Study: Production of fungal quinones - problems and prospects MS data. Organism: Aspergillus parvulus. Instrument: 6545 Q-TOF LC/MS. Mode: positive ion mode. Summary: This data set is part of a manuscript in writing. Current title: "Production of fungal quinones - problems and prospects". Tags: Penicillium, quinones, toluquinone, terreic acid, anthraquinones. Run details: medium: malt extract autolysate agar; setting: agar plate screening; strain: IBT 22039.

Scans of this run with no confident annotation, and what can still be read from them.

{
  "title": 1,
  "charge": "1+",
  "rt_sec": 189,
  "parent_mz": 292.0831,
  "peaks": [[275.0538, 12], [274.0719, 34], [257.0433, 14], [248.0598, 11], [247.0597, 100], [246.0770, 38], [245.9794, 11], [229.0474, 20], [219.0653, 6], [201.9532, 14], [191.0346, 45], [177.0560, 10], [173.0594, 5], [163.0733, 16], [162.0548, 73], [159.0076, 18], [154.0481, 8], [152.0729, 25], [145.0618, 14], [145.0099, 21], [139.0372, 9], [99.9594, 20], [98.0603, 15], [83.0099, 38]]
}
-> Tentative composition C14H14NO6+.
Assigned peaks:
98.0603 C5H8NO+ (C9H6O5 lost)
139.0372 C7H7O3+ (C7H7NO3 lost)
154.0481 C7H8NO3+ (C7H6O3 lost)
162.0548 C9H8NO2+ (C5H6O4 lost)
163.0733 C10H11O2+ (C4H3NO4 lost)
173.0594 C11H9O2+ (C3H5NO4 lost)
177.0560 C13H7N+•
229.0474 C13H9O4+ (CH5NO2 lost)
247.0597 C13H11O5+ (CH3NO lost)
257.0433 C14H9O5+ (H2O + NH3 lost)
275.0538 C14H11O6+ (NH3 lost)

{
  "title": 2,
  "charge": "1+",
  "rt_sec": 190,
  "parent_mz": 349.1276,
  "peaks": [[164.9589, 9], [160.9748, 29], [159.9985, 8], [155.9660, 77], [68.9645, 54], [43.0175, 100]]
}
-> Tentative composition C16H22NaO7+.
Assigned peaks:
43.0175 C2H3O+

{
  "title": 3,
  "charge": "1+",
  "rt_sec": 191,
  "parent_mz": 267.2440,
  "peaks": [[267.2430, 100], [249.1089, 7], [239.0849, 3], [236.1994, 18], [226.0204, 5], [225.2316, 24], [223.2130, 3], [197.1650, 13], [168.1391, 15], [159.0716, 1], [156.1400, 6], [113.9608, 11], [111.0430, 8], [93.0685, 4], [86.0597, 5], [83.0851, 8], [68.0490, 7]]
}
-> Tentative composition C16H31N2O+. A better scan would help confirm this.

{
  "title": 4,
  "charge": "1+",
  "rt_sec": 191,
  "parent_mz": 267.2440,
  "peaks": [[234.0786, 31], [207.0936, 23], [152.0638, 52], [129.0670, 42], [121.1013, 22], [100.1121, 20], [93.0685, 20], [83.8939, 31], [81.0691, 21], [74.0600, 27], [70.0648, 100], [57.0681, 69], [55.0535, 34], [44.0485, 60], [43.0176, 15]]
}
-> Ion C16H31N2O+, likely [M+H]+ of C16H30N2O; structure open. A better scan would help confirm this.
Assigned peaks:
43.0176 C2H3O+
44.0485 C2H6N+
55.0535 C4H7+
70.0648 C4H8N+ (C12H23NO lost)
74.0600 C3H8NO+ (C13H23N lost)
81.0691 C6H9+ (C10H22N2O lost)
93.0685 C7H9+ (C9H22N2O lost)
100.1121 C6H14N+ (C10H17NO lost)
121.1013 C9H13+ (C7H18N2O lost)

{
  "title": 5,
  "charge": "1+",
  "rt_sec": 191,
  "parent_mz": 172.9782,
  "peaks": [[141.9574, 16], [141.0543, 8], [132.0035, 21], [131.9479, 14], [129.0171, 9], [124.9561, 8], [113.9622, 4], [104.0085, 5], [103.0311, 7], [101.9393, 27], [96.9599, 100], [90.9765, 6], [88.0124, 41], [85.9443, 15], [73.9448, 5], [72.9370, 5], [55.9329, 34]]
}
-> Reads as inorganic or metal-containing ion.

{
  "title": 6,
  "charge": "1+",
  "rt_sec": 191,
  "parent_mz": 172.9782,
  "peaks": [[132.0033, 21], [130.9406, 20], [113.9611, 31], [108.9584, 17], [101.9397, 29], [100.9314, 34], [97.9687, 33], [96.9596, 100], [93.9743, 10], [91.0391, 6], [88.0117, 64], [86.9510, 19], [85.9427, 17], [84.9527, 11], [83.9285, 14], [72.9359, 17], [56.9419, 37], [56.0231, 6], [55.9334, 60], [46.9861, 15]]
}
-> Reads as inorganic or metal-containing ion.

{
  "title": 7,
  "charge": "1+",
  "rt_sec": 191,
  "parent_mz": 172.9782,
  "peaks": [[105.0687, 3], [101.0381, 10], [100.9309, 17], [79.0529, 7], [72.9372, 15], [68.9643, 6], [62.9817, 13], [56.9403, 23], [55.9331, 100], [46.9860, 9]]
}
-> Reads as inorganic or metal-containing ion.

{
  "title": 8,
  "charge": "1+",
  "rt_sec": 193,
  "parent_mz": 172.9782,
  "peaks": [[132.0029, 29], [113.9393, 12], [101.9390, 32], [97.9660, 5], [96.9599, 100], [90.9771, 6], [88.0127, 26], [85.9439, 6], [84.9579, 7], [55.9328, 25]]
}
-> Reads as inorganic or metal-containing ion.

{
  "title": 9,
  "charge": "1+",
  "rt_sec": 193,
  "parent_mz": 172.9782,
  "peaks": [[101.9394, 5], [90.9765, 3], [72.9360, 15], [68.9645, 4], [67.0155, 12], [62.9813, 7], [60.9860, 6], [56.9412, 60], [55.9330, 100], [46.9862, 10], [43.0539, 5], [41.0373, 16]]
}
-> Reads as inorganic or metal-containing ion.

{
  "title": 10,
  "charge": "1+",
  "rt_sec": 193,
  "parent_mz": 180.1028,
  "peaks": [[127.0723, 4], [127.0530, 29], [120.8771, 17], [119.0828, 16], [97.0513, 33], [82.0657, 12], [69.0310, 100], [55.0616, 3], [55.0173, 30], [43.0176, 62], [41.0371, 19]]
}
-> Tentative composition C10H14NO2+.

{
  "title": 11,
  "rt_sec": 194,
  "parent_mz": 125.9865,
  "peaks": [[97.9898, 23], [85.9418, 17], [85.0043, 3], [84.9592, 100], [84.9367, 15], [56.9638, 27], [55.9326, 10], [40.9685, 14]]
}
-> Reads as inorganic or metal-containing ion.

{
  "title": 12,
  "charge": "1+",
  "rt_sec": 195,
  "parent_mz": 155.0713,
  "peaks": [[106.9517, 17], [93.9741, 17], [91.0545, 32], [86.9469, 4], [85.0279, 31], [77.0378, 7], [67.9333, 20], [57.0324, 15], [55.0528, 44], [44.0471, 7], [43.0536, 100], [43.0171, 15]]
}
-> Tentative composition C8H11O3+.
Assigned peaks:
43.0171 C2H3O+ (C6H8O2 lost)
43.0536 C3H7+ (C5H4O3 lost)
57.0324 C3H5O+ (C5H6O2 lost)
77.0378 C6H5+ (C2H6O3 lost)
85.0279 C4H5O2+ (C4H6O lost)
91.0545 C7H7+ (CH2O2 + H2O lost)

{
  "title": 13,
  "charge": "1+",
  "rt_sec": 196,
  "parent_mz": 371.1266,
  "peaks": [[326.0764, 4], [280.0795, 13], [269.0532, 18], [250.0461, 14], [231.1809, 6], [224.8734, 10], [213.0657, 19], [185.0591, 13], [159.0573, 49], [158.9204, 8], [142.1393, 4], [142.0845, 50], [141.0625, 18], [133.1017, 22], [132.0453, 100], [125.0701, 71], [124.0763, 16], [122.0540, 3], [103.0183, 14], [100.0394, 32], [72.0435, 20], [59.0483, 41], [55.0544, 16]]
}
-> Fragments with one fitting formula: 125.0701 C6H9N2O+, 100.0394 C4H6NO2+, 72.0435 C3H6NO+, 59.0483 C3H7O+, 55.0544 C4H7+.

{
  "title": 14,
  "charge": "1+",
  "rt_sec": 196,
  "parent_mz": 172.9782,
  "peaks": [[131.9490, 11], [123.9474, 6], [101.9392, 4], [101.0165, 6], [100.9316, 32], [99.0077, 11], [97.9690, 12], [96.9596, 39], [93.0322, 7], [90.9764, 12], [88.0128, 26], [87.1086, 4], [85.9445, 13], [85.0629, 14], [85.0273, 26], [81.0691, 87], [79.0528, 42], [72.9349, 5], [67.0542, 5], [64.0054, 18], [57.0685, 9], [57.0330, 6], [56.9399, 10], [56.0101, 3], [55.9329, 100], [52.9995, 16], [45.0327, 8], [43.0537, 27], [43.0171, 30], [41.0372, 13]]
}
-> Reads as iron adduct ion (FeC4H7NO3+).

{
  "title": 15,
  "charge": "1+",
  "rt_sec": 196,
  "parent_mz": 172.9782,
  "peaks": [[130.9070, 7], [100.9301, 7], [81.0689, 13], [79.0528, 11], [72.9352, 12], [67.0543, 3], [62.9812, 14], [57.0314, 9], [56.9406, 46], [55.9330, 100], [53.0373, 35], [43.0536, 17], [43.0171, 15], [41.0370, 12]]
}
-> Reads as iron adduct ion (FeC4H7NO3+).

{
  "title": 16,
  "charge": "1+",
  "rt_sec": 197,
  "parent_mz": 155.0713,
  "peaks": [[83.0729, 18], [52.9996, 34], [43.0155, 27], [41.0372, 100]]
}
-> Ion formula C8H11O3+; adduct and structure open. A better scan would help confirm this.
